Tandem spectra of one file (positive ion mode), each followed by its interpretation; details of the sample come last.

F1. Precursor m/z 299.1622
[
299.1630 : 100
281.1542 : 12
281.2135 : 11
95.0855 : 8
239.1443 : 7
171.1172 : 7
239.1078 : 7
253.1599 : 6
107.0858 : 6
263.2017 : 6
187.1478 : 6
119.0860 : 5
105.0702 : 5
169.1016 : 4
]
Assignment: Ion formula C17H24NaO3+; adduct and structure open. This ion alone may not settle the call. tR 9.3 min.
Peak assignments: 299.1630: precursor | 239.1443: C17H19O+ loss of H5NaO2 | 187.1478: C14H19+ | 171.1172: C13H15+ | 169.1016: C13H13+ | 119.0860: C9H11+ | 107.0858: C8H11+ | 105.0702: C8H9+ | 95.0855: C7H11+

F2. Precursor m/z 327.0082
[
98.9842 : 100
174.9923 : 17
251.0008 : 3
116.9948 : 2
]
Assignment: Ion formula probably C9H19Cl3O4P+. tR 9.3 min.
Ranked candidates for C9H18Cl3O4P [M+H]+: Tris(2-chloropropyl) phosphate, CC(Cl)COP(=O)(OCC(C)Cl)OCC(C)Cl 39% | Tris(1-chloro-2-propyl)phosphate, CC(CCl)OP(=O)(OC(C)CCl)OC(C)CCl 17% | bis(1-chloropropan-2-yl) 2-chloropropyl phosphate, CC(Cl)COP(=O)(OC(C)CCl)OC(C)CCl 6% | 1-chloropropan-2-yl bis(2-chloropropyl) phosphate, CC(Cl)COP(=O)(OCC(C)Cl)OC(C)CCl 4% | Tris(3-chloropropyl) phosphate, O=P(OCCCCl)(OCCCCl)OCCCCl 4% | something else 30%

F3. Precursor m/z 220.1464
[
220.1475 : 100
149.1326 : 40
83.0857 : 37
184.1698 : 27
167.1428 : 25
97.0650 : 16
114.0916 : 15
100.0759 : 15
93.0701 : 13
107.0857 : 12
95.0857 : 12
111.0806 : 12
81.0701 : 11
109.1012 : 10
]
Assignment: Ion formula probably C11H23ClNO+. tR 9.4 min.
Peak assignments: 220.1475: precursor | 184.1698: C11H22NO+ loss of HCl | 114.0916: C6H12NO+ | 111.0806: C7H11O+ | 109.1012: C8H13+ | 107.0857: C8H11+ | 100.0759: C5H10NO+ | 97.0650: C6H9O+ | 95.0857: C7H11+ | 93.0701: C7H9+ | 83.0857: C6H11+ | 81.0701: C6H9+

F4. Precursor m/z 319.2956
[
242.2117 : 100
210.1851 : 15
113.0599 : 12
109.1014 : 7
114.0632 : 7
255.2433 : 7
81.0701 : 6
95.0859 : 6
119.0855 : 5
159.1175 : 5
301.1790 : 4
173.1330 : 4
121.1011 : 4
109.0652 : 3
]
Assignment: Ion formula probably C17H39N2O3+. This ion alone may not settle the call. tR 9.4 min.
Peak assignments: 255.2433: C15H31N2O+ loss of C2H8O2 | 242.2117: C14H28NO2+ loss of C3H11NO | 159.1175: C12H15+ | 119.0855: C9H11+ | 113.0599: C6H9O2+ | 109.1014: C8H13+ | 95.0859: C7H11+ | 81.0701: C6H9+

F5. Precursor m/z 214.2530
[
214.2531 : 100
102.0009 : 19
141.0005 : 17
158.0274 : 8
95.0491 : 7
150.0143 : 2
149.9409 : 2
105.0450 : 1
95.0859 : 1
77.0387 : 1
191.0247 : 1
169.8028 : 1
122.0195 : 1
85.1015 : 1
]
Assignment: Ion formula probably C14H32N+. tR 9.4 min.

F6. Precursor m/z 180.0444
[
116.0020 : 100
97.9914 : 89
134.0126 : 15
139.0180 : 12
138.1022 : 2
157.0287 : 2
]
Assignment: Reads as calcium adduct ion (CaC6H10N3O+). tR 9.5 min.

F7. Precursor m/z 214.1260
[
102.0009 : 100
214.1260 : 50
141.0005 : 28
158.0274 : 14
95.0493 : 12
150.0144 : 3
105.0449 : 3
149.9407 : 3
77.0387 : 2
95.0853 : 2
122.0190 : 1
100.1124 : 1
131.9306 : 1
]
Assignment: [M+H]+ of C11H19NOS, probably Octhilinone, CCCCCCCCn1sccc1=O. tR 9.5 min.
Ranked candidates for C11H19NOS [M+H]+: Octhilinone, CCCCCCCCn1sccc1=O 88% | something else 12%
Peak assignments: 214.1260: precursor | 102.0009: C3H4NOS+ | 95.0493: C6H7O+

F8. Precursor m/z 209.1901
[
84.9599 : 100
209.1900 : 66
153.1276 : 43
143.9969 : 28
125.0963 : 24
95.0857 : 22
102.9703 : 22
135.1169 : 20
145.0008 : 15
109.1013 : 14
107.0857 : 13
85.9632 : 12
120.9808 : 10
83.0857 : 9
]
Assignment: Ion formula C14H25O+; adduct and structure open. tR 9.5 min.

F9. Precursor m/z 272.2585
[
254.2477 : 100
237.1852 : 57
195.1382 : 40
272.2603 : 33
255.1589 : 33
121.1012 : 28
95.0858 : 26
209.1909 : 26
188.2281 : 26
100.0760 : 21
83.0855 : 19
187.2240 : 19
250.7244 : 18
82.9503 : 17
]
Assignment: C16H34NO2+; most likely C16H33NO2 as [M+H]+. No structure assigned. tR 9.7 min.

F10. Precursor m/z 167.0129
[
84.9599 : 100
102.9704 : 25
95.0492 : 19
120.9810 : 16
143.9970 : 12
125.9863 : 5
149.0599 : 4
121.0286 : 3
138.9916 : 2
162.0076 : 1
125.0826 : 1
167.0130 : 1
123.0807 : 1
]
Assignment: Likely inorganic or metal-containing ion. tR 9.8 min.

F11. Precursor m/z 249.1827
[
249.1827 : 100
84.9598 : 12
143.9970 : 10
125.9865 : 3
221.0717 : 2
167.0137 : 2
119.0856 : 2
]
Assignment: Ion formula probably C14H26NaO2+. This scan alone may not settle the call. tR 9.8 min.

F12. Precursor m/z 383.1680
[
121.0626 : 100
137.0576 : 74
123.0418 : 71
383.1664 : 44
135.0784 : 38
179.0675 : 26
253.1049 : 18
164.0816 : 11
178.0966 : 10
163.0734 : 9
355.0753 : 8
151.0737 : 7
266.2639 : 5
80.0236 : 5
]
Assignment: C17H28NaO8+; most likely C17H28O8 as [M+Na]+. No structure assigned. This scan alone may not settle the call. tR 9.9 min.
Peak assignments: 383.1664: precursor | 253.1049: C11H18NaO5+ | 179.0675: C8H12NaO3+ | 163.0734: C8H12NaO2+ | 151.0737: C7H12NaO2+ | 137.0576: C6H10NaO2+ | 135.0784: C7H12NaO+ | 123.0418: C5H8NaO2+ | 121.0626: C6H10NaO+

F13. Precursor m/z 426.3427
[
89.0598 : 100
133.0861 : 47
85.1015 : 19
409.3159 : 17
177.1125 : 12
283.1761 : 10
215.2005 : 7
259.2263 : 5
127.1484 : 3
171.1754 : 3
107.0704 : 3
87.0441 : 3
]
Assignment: [M+NH4]+ of C21H44O7; best candidate, uncertain: CCCCCCCCCOCCOCCOCCOCCOCCOCCO. tR 10.0 min.
Ranked candidates for C21H44O7 [M+NH4]+: CCCCCCCCCOCCOCCOCCOCCOCCOCCO 66% | something else 34%
Peak assignments: 409.3159: C21H45O7+ loss of NH3 | 283.1761: C12H27O7+ | 215.2005: C13H27O2+ | 177.1125: C8H17O4+ | 133.0861: C6H13O3+ | 89.0598: C4H9O2+ | 85.1015: C6H13+

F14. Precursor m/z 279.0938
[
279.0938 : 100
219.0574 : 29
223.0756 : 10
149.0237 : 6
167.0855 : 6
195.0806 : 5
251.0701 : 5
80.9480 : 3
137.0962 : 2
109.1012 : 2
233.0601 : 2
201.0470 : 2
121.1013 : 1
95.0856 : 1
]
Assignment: Ion formula C18H16OP+; adduct and structure open. This scan alone may not settle the call. tR 10.2 min.

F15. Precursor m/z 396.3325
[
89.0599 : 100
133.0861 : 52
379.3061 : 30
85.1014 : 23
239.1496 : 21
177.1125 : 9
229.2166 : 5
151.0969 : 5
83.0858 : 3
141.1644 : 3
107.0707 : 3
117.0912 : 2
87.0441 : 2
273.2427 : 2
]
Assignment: [M+NH4]+ of C20H42O6; a weak lead is 2-[2-[2-[2-(2-decoxyethoxy)ethoxy]ethoxy]ethoxy]ethanol, CCCCCCCCCCOCCOCCOCCOCCOCCO or something close to it. Likely class: Organooxygen compounds. tR 10.4 min.
Ranked candidates for C20H42O6 [M+NH4]+: 2-[2-[2-[2-(2-decoxyethoxy)ethoxy]ethoxy]ethoxy]ethanol, CCCCCCCCCCOCCOCCOCCOCCOCCO 51% | CCCCC(C)CCCCOCCOCCOCCOCCOCCO 6% | CCCCCCC(C)CCOCCOCCOCCOCCOCCO 5% | CC(C)CCCCCCCOCCOCCOCCOCCOCCO 4% | CCCCCC(C)CCCOCCOCCOCCOCCOCCO 4% | something else 30%
Peak assignments: 379.3061: C20H43O6+ loss of NH3 | 239.1496: C10H23O6+ | 177.1125: C8H17O4+ | 151.0969: C6H15O4+ | 133.0861: C6H13O3+ | 89.0599: C4H9O2+ | 85.1014: C6H13+

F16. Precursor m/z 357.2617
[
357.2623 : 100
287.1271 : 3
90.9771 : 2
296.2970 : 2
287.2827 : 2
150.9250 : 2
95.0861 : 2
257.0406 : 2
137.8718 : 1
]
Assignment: Ion formula C18H38NaO5+; adduct and structure open. This ion alone may not settle the call. tR 10.4 min.

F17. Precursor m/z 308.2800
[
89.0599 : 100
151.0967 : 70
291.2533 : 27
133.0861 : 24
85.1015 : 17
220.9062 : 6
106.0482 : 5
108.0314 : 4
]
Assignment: [M+NH4]+ of C16H34O4; a weak lead is 2-[2-(2-decoxyethoxy)ethoxy]ethanol, CCCCCCCCCCOCCOCCOCCO or something close to it. tR 10.4 min.
Ranked candidates for C16H34O4 [M+NH4]+: 2-[2-(2-decoxyethoxy)ethoxy]ethanol, CCCCCCCCCCOCCOCCOCCO 56% | 2-[2-[2-(8-methylnonoxy)ethoxy]ethoxy]ethanol, CC(C)CCCCCCCOCCOCCOCCO 11% | something else 33%
Peak assignments: 291.2533: C16H35O4+ loss of NH3 | 151.0967: C6H15O4+ | 85.1015: C6H13+

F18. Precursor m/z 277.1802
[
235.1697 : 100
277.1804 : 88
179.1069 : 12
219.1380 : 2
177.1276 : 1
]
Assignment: C17H25O3+; most likely C17H24O3 as [M+H]+. No structure assigned. tR 10.4 min.
Ranked candidates for C17H24O3 [M+H]+: (3,6-ditert-butyl-2-formylphenyl) acetate, CC(=O)Oc1c(C(C)(C)C)ccc(C(C)(C)C)c1C=O 9% | (2,6-ditert-butyl-4-formylphenyl) acetate, CC(=O)Oc1c(C(C)(C)C)cc(C=O)cc1C(C)(C)C 4% | CC(=O)OC=C1C=C(C(C)(C)C)C(=O)C(C(C)(C)C)=C1 3% | something else 84%
Peak assignments: 277.1804: precursor | 235.1697: C15H23O2+ loss of C2H2O | 179.1069: C11H15O2+ loss of C6H10O

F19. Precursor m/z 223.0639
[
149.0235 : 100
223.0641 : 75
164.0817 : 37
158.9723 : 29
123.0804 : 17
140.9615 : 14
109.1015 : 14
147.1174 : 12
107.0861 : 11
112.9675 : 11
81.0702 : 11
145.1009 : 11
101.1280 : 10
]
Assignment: Small ions: 145.1009 C11H13+, 107.0861 C8H11+, 81.0702 C6H9+. tR 10.5 min.

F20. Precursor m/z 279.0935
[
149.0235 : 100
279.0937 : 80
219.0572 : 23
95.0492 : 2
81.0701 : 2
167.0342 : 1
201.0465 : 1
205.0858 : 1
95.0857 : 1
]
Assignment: Ion formula C18H16OP+; adduct and structure open. This scan alone may not settle the call. Much of the strong signal is not assigned to this ion. tR 10.6 min.

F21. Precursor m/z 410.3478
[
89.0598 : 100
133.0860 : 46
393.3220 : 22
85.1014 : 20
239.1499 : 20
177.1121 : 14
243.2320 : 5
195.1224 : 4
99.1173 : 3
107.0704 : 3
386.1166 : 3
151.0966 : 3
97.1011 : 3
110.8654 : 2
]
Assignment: [M+NH4]+ of C21H44O6; a weak lead is 2-[2-[2-[2-(2-undecoxyethoxy)ethoxy]ethoxy]ethoxy]ethanol, CCCCCCCCCCCOCCOCCOCCOCCOCCO or something close to it. tR 10.7 min.
Ranked candidates for C21H44O6 [M+NH4]+: 2-[2-[2-[2-(2-undecoxyethoxy)ethoxy]ethoxy]ethoxy]ethanol, CCCCCCCCCCCOCCOCCOCCOCCOCCO 66% | CC(C)CCCCCCCCOCCOCCOCCOCCOCCO 5% | something else 29%
Peak assignments: 393.3220: C21H45O6+ loss of NH3 | 239.1499: C10H23O6+ | 85.1014: C6H13+

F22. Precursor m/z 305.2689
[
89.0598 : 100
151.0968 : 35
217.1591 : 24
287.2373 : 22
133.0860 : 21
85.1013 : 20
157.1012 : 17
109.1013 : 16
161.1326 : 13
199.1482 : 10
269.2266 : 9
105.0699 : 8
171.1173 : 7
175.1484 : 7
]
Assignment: [M+H]+ of C17H36O4; a weak lead is 2-[2-(2-undecoxyethoxy)ethoxy]ethanol, CCCCCCCCCCCOCCOCCOCCO or something close to it. tR 10.7 min.
Ranked candidates for C17H36O4 [M+H]+: 2-[2-(2-undecoxyethoxy)ethoxy]ethanol, CCCCCCCCCCCOCCOCCOCCO 57% | 2-[2-[2-(8-methyldecoxy)ethoxy]ethoxy]ethanol, CCC(C)CCCCCCCOCCOCCOCCO 4% | something else 39%
Peak assignments: 161.1326: C12H17+ | 151.0968: C6H15O4+ | 109.1013: C8H13+ | 105.0699: C8H9+ | 85.1013: C6H13+

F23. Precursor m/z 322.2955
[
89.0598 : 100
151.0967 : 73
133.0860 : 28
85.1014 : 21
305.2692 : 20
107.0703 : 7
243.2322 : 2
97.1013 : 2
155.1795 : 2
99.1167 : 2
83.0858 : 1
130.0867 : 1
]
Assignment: [M+NH4]+ of C17H36O4; a weak lead is 2-[2-(2-undecoxyethoxy)ethoxy]ethanol, CCCCCCCCCCCOCCOCCOCCO or something close to it. tR 10.7 min.
Ranked candidates for C17H36O4 [M+NH4]+: 2-[2-(2-undecoxyethoxy)ethoxy]ethanol, CCCCCCCCCCCOCCOCCOCCO 69% | 2-[2-[2-(9-methyldecoxy)ethoxy]ethoxy]ethanol, CC(C)CCCCCCCCOCCOCCOCCO 7% | something else 24%
Peak assignments: 305.2692: C17H37O4+ loss of NH3 | 151.0967: C6H15O4+ | 107.0703: C4H11O3+ | 85.1014: C6H13+

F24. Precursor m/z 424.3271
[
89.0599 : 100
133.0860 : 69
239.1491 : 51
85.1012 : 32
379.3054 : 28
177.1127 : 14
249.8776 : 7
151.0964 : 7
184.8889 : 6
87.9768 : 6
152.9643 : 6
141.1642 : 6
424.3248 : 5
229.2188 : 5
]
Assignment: Ion formula probably C21H46NO7+. tR 10.8 min.
Ranked candidates for C21H42O7 [M+NH4]+: CCCCCCCCCCOCCOCCOCCOCCOCCOC=O (in silico) 13% | something else 87%
Peak assignments: 424.3248: precursor | 379.3054: C20H43O6+ loss of CH3NO | 239.1491: C10H23O6+ | 177.1127: C8H17O4+ | 151.0964: C6H15O4+ | 141.1642: C10H21+ | 133.0860: C6H13O3+ | 89.0599: C4H9O2+ | 85.1012: C6H13+

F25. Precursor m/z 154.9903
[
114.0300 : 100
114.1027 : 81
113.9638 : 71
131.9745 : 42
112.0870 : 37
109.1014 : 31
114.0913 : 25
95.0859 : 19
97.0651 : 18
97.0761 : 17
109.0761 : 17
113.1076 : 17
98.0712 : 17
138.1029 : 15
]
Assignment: Unknown. tR 10.8 min.

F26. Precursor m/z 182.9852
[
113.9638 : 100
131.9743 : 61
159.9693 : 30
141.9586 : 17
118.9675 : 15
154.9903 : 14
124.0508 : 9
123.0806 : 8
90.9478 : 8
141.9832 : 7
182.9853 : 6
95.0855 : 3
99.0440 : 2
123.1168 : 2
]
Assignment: Likely inorganic or metal-containing ion. This scan alone may not settle the call. tR 10.8 min.

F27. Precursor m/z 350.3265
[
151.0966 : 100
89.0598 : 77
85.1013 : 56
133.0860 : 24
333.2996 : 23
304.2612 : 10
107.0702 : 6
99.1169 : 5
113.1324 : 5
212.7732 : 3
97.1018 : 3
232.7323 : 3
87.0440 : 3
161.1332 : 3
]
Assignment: [M+NH4]+ of C19H40O4; a weak lead is 2-[2-(2-tridecoxyethoxy)ethoxy]ethanol, CCCCCCCCCCCCCOCCOCCOCCO or something close to it. tR 10.9 min.
Ranked candidates for C19H40O4 [M+NH4]+: 2-[2-(2-tridecoxyethoxy)ethoxy]ethanol, CCCCCCCCCCCCCOCCOCCOCCO 57% | something else 43%
Peak assignments: 333.2996: C19H41O4+ loss of NH3 | 151.0966: C6H15O4+ | 113.1324: C8H17+ | 107.0702: C4H11O3+ | 99.1169: C7H15+ | 85.1013: C6H13+

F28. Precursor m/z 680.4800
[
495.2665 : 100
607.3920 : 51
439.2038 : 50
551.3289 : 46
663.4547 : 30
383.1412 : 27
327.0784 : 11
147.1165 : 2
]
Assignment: [M+NH4]+ of C42H63O4P, probably Tris(2,4-di-tert-butylphenyl)phosphate, CC(C)(C)c1ccc(OP(=O)(Oc2ccc(C(C)(C)C)cc2C(C)(C)C)Oc2ccc(C(C)(C)C)cc2C(C)(C)C)c(C(C)(C)C)c1. tR 10.9 min.
Ranked candidates for C42H63O4P [M+NH4]+: Tris(2,4-di-tert-butylphenyl)phosphate, CC(C)(C)c1ccc(OP(=O)(Oc2ccc(C(C)(C)C)cc2C(C)(C)C)Oc2ccc(C(C)(C)C)cc2C(C)(C)C)c(C(C)(C)C)c1 84% | something else 16%
Peak assignments: 663.4547: C42H64O4P+ loss of NH3 | 607.3920: C38H56O4P+ loss of C4H11N | 551.3289: C34H48O4P+ | 495.2665: C30H40O4P+ | 439.2038: C26H32O4P+ | 383.1412: C22H24O4P+ | 327.0784: C18H16O4P+

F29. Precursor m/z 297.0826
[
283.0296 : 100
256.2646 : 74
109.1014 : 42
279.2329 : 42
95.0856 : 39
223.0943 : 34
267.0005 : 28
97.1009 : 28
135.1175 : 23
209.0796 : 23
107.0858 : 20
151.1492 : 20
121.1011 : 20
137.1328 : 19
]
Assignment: Likely metal adduct ion. This scan alone may not settle the call. tR 10.9 min.

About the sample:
Source given for the study: environmental samples
Mass spectrometer: Q Exactive
Extract: solid phase extraction (PPL), methanol
Method: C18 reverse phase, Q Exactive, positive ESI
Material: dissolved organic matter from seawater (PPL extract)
Project: Lab ETNP 2017 and 2018
